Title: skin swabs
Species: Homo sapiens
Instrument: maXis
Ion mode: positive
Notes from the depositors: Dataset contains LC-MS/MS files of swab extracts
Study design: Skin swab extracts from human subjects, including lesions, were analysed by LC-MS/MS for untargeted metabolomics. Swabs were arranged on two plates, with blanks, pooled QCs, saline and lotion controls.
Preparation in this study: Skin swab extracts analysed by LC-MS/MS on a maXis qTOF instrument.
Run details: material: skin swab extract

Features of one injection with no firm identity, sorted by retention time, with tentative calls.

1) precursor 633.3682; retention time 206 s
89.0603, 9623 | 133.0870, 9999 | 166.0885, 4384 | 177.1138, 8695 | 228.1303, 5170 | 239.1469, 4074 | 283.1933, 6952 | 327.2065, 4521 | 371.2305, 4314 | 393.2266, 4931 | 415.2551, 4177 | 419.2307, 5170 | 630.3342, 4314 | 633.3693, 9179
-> Low-mass fragments fit 89.0603 C4H9O2+. Possible markers: 89.0603 (polyethylene glycol unit).

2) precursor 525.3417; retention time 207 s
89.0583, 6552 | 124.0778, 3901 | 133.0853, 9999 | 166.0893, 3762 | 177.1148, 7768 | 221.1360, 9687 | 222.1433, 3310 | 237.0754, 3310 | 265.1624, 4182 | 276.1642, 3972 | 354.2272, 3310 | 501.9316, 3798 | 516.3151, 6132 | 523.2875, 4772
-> Low-mass fragments fit 89.0583 C4H9O2+. Possible markers: 89.0583 (polyethylene glycol unit).

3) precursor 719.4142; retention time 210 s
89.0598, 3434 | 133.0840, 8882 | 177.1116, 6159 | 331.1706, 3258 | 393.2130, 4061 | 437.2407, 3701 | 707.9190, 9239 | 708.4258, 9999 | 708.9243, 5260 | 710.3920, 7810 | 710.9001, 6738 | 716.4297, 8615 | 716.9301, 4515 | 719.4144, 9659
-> Low-mass fragments fit 89.0598 C4H9O2+. Possible markers: 89.0598 (polyethylene glycol unit).

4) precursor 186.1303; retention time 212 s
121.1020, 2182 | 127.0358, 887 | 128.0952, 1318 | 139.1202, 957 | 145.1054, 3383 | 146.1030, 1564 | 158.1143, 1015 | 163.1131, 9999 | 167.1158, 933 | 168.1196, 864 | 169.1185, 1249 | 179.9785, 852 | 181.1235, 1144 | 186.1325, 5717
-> No confident match or formula.

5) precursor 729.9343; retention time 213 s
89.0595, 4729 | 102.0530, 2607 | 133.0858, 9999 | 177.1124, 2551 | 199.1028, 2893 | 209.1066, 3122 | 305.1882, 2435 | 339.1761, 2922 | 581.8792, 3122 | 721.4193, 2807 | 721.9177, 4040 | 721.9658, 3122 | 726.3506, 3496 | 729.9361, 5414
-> Low-mass fragments fit 102.0530 C4H8NO2+, 89.0595 C4H9O2+. Possible markers: 89.0595 (polyethylene glycol unit).

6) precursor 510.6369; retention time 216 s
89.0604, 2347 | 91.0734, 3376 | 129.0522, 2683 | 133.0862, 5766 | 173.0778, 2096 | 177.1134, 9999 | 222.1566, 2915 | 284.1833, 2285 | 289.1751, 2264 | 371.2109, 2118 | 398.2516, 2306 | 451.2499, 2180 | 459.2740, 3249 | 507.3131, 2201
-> Low-mass fragments fit 91.0734 C4H11O2+, 89.0604 C4H9O2+. Possible markers: 89.0604 (polyethylene glycol unit).

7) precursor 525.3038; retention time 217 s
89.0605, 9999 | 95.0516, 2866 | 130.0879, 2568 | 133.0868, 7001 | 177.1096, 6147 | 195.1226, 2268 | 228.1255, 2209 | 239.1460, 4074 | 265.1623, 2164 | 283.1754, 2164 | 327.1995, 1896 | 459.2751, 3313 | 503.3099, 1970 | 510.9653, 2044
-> Low-mass fragments fit 130.0879 C6H12NO2+, 89.0605 C4H9O2+. Possible markers: 89.0605 (polyethylene glycol unit).

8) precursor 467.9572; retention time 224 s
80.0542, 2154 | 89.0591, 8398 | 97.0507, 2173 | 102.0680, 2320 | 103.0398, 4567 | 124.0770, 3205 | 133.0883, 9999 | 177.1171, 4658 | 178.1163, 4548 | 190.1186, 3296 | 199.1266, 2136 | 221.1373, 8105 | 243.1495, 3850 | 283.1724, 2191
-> Low-mass fragments fit 89.0591 C4H9O2+. Possible markers: 89.0591 (polyethylene glycol unit).

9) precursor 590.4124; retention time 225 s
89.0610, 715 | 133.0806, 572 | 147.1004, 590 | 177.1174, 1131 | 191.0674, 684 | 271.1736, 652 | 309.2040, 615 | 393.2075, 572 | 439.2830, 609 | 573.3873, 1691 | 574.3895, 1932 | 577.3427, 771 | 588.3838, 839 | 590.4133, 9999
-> Precursor loses NH3 to 573.3873. Low-mass fragments fit 89.0610 C4H9O2+. Possible markers: 89.0610 (polyethylene glycol unit).

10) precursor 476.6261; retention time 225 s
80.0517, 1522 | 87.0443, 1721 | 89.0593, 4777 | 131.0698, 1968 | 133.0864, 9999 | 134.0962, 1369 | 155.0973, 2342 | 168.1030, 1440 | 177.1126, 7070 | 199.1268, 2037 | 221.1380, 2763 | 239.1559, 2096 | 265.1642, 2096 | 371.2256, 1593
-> Low-mass fragments fit 89.0593 C4H9O2+, 87.0443 C4H7O2+. Possible markers: 89.0593 (polyethylene glycol unit).

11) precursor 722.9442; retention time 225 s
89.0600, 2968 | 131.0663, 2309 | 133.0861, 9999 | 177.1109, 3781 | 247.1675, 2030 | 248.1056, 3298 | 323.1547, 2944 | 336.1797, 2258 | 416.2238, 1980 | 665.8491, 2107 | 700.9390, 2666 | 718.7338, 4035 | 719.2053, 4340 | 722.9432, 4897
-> Low-mass fragments fit 89.0600 C4H9O2+. Possible markers: 89.0600 (polyethylene glycol unit).

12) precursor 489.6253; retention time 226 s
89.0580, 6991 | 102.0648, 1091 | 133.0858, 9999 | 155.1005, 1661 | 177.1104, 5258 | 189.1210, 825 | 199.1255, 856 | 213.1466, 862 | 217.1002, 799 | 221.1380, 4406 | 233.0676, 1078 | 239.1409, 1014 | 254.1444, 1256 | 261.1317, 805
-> Low-mass fragments fit 89.0580 C4H9O2+. Possible markers: 89.0580 (polyethylene glycol unit).

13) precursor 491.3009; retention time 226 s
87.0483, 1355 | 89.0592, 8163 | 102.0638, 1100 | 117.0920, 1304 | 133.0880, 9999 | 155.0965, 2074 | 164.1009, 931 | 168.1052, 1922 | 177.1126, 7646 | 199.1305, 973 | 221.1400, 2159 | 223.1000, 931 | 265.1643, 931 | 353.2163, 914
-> Low-mass fragments fit 89.0592 C4H9O2+. Possible markers: 89.0592 (polyethylene glycol unit).

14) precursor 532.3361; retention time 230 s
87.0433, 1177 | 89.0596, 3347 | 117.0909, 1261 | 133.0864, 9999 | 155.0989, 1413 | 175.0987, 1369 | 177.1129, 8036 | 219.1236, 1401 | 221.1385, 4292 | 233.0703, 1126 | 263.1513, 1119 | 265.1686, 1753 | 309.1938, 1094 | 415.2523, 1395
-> Tentative composition C23H50NO12+. Another ion of the same compound would help confirm this. Confidence 0.56.

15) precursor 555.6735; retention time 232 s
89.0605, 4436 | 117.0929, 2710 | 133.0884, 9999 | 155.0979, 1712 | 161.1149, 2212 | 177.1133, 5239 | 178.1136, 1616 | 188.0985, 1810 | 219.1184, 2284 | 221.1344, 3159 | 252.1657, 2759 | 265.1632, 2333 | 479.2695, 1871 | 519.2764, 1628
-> Low-mass fragments fit 89.0605 C4H9O2+. Possible markers: 89.0605 (polyethylene glycol unit).

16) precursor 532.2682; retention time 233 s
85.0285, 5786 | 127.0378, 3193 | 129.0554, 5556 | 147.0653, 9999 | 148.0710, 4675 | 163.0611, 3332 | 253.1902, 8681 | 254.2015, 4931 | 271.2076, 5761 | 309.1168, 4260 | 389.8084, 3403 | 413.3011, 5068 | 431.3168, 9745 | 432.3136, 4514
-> Not annotated.

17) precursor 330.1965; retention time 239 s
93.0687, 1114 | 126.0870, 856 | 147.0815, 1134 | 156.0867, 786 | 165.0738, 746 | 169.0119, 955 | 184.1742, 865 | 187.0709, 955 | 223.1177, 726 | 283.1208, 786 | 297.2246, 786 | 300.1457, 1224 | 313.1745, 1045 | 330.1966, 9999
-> Tentative composition C22H24N3+. A better scan would help confirm this.

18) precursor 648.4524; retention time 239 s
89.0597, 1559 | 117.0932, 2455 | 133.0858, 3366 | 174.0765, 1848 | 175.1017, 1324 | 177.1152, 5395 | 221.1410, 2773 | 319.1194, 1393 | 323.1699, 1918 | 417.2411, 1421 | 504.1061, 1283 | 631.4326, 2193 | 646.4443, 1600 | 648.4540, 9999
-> Low-mass fragments fit 89.0597 C4H9O2+. Possible markers: 89.0597 (polyethylene glycol unit).

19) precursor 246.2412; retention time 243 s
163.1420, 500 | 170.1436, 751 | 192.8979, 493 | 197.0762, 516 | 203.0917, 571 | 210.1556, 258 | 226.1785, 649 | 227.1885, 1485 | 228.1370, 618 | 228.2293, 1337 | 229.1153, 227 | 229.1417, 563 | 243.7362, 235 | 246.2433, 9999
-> Precursor loses H2O to 228.2293. Ion formula C14H32NO2+; adduct and structure open. A better scan would help confirm this.

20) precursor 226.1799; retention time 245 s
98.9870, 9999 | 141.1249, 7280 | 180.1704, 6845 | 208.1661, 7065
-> Tentative composition C13H24NO2+. Some main peaks are unassigned, so the spectrum may be mixed.

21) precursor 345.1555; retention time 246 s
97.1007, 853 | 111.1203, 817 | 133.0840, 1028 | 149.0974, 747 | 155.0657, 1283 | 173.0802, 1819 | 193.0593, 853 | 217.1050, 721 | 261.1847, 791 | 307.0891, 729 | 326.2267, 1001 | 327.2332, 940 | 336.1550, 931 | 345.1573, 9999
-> Ion formula C16H25O8+; adduct and structure open. A better scan would help confirm this.

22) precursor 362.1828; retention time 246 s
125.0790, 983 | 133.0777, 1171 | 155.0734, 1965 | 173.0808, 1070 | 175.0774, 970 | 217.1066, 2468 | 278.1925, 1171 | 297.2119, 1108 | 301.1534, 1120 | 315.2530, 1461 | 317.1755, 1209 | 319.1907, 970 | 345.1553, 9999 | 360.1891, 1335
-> Precursor loses NH3 to 345.1553. Likely formula C16H24O8 ([M+NH4]+, ion C16H28NO8+). A better scan would help confirm this. Confidence 0.92.
Candidates for C16H24O8 [M+NH4]+, with the chance of each: 1,4,11,14-tetraoxacycloicosane-5,10,15,20-tetrone, O=C1CCCCC(=O)OCCOC(=O)CCCCC(=O)OCCO1 48% | 1,6,11,16-tetraoxacycloicosane-2,5,12,15-tetrone, O=C1CCC(=O)OCCCCOC(=O)CCC(=O)OCCCCO1 3% | none of these 49%

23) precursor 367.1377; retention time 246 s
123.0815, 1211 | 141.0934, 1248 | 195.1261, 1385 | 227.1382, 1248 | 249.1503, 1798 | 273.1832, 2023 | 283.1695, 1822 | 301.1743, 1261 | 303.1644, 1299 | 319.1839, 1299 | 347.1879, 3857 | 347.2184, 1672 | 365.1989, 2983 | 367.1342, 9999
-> Tentative composition C16H24NaO8+. Another ion of the same compound would help confirm this.

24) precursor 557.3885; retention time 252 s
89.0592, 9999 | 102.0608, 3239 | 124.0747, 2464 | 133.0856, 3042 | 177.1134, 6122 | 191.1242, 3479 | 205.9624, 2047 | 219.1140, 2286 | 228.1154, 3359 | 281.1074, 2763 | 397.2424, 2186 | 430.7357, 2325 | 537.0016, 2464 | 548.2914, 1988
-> Low-mass fragments fit 89.0592 C4H9O2+. Possible markers: 89.0592 (polyethylene glycol unit).

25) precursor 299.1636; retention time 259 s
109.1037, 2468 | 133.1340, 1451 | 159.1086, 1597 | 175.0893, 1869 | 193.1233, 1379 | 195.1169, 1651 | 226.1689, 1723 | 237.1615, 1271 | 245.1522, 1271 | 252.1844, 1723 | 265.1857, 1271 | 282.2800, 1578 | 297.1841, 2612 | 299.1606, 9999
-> Ion formula C17H24NaO3+; adduct and structure open. Another ion of the same compound would help confirm this.

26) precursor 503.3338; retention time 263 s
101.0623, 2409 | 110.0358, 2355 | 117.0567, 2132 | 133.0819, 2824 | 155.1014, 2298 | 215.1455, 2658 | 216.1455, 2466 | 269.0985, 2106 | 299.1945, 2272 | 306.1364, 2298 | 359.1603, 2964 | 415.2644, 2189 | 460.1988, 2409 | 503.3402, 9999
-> Tentative composition C30H47O6+. This spectrum alone may not be enough to confirm it. Some main peaks are unassigned, so the spectrum may be mixed.

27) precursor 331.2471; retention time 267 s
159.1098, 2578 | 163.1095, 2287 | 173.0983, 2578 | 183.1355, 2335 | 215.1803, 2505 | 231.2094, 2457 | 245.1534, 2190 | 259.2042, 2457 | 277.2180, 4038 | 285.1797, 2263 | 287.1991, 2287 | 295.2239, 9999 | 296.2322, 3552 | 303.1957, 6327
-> Precursor loses 2 H2O to 295.2239, 3 H2O to 277.2180. Assigned ions: 295.2239 C18H31O3+, 277.2180 C18H29O2+, 259.2042 C18H27O+, 231.2094 C17H27+, 215.1803 C16H23+. Tentative composition C18H35O5+. Some main peaks are unassigned, so the spectrum may be mixed.

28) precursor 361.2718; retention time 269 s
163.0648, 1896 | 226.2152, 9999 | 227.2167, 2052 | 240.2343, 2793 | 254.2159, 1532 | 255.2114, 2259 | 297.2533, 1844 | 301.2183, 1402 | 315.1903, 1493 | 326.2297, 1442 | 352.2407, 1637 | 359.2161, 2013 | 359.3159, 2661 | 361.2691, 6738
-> Precursor loses CH2O2 + H2O to 297.2533. Tentative composition C18H37N2O5+. A better scan would help confirm this.

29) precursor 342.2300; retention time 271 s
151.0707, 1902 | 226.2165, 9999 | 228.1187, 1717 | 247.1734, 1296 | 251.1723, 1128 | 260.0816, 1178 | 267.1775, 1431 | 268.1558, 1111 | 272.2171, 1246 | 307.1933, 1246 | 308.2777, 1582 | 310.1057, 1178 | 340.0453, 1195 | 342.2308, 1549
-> Precursor loses H2O + NH3 to 307.1933. Tentative composition C18H32NO5+. A better scan would help confirm this. Confidence 0.80.
